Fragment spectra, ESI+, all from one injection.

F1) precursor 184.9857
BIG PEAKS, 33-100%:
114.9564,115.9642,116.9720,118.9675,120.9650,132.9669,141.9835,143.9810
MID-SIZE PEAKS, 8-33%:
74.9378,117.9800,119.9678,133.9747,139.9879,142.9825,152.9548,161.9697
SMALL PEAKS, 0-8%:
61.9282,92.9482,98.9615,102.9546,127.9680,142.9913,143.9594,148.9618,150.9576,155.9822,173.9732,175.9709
Reads as inorganic or metal-containing ion. Retention 597 s.

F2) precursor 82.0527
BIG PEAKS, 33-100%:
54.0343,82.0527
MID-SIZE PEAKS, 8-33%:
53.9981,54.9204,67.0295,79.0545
Fragments with one fitting formula: 67.0295 C3H3N2+, 54.0343 C3H4N+. Retention 589 s.

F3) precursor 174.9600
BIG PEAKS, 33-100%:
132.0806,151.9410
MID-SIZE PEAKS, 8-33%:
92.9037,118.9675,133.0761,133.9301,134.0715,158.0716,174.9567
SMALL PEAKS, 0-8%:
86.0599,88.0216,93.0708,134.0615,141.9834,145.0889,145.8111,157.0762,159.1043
No annotation. Retention 584 s.

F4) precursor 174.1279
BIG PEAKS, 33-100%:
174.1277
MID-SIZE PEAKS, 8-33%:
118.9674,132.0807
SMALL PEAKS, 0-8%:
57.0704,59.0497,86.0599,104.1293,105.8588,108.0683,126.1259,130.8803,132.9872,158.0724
C12H16N+; most likely C12H15N as [M+H]+. No structure assigned. Retention 599 s.

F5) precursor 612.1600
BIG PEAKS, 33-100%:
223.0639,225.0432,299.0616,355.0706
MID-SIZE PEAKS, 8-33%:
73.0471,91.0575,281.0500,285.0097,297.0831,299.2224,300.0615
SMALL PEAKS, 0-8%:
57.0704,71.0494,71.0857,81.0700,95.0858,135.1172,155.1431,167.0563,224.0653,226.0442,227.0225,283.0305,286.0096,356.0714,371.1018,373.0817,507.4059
Reads as siloxane background ion. Retention 584 s.

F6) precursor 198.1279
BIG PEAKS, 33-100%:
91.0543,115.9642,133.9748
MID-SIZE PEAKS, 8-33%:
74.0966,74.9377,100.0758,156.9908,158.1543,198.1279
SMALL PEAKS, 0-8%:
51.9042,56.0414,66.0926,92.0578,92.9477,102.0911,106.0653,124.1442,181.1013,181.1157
Composition C14H16N+; not identified further. Some main peaks are unassigned, so the spectrum may be mixed. Retention 594 s.

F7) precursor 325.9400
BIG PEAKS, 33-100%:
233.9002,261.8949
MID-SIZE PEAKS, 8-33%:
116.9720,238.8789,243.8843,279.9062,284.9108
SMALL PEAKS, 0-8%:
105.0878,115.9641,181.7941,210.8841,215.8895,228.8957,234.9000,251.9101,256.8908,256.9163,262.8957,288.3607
Reads as inorganic or metal-containing ion. Retention 584 s.

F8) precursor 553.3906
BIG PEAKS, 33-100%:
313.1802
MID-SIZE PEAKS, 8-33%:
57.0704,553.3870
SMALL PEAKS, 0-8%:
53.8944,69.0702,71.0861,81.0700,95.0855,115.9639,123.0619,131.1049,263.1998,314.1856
Ion formula probably C30H58NaO5S+. This scan alone may not settle the call. Retention 595 s.
Candidates for C30H58O5S [M+Na]+, with the chance of each: Didodecyl 3,3'-sulphinylbispropionate, CCCCCCCCCCCCOC(=O)CC[S+]([O-])CCC(=O)OCCCCCCCCCCCC (24%); something else (76%)

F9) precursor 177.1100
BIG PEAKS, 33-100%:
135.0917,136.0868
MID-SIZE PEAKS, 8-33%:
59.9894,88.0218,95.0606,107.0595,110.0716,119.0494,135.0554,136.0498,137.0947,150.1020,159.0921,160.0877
Fragments with one fitting formula: 95.0606 C5H7N2+. Retention 603 s.

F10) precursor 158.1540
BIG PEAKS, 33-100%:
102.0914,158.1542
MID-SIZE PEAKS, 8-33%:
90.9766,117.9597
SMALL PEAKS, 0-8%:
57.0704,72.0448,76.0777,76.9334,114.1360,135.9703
C9H20NO+; most likely C9H19NO as [M+H]+. No structure assigned. Retention 598 s.

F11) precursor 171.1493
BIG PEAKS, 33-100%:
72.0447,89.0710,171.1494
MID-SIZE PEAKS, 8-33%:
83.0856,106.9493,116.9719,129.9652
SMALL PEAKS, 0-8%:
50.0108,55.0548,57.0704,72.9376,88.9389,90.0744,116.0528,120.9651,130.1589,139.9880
[M+H]+ of C9H18N2O; best candidate, uncertain: 3-Cyclohexyl-1,1-dimethylurea, CN(C)C(=O)NC1CCCCC1. Retention 593 s.
Candidates for C9H18N2O [M+H]+, with the chance of each: 3-Cyclohexyl-1,1-dimethylurea, CN(C)C(=O)NC1CCCCC1 (53%); something else (47%)

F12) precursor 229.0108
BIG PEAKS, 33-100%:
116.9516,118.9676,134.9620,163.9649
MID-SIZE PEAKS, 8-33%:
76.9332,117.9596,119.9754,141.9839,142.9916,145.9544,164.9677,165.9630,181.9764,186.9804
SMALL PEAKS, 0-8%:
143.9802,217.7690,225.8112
Reads as inorganic or metal-containing ion. Retention 601 s.

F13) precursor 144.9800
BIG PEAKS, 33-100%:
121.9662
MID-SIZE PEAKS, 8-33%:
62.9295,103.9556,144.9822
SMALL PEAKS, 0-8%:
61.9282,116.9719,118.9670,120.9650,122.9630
Reads as inorganic or metal-containing ion. Retention 587 s.

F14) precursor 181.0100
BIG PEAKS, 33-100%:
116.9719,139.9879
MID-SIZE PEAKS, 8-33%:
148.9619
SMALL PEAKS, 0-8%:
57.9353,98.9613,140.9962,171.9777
Reads as inorganic or metal-containing ion. Retention 602 s.

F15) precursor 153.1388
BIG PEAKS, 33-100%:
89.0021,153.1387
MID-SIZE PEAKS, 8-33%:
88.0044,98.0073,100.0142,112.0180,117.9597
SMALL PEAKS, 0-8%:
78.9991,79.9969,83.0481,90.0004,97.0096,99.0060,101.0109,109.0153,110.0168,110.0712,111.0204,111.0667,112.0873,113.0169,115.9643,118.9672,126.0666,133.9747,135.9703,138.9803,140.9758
Composition C9H17N2+; not identified further. Another ion of the same compound would help confirm this. Some main peaks are unassigned, so the spectrum may be mixed. Retention 592 s.

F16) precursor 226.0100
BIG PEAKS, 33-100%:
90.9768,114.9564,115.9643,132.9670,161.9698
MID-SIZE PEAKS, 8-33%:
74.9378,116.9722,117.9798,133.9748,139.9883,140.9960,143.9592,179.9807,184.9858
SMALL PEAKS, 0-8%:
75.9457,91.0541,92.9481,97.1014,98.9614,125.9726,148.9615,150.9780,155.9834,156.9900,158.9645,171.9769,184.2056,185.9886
Reads as inorganic or metal-containing ion. Retention 602 s.

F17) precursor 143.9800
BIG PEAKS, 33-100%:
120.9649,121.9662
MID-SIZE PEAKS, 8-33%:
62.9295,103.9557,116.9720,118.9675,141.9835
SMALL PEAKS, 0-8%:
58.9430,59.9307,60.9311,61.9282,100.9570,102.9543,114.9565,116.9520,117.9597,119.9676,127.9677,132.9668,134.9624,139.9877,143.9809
Reads as inorganic or metal-containing ion. Retention 589 s.

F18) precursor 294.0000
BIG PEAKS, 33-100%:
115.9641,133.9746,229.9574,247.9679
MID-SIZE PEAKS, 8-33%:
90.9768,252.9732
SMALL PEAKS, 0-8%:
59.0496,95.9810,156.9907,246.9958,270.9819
Reads as inorganic or metal-containing ion. Retention 593 s.

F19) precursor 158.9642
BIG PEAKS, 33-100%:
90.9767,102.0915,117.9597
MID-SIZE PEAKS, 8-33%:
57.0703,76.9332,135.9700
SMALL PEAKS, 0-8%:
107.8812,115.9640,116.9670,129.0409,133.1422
Reads as inorganic or metal-containing ion. This scan alone may not settle the call. Retention 602 s.

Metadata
Sample origin: Escherichia coli
Instrument: Q Exactive
Preparation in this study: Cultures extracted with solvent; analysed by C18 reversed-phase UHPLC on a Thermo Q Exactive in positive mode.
Method: C18 RP-UHPLC positive, Q Exactive
Project: cheese cultures - Jan 2018
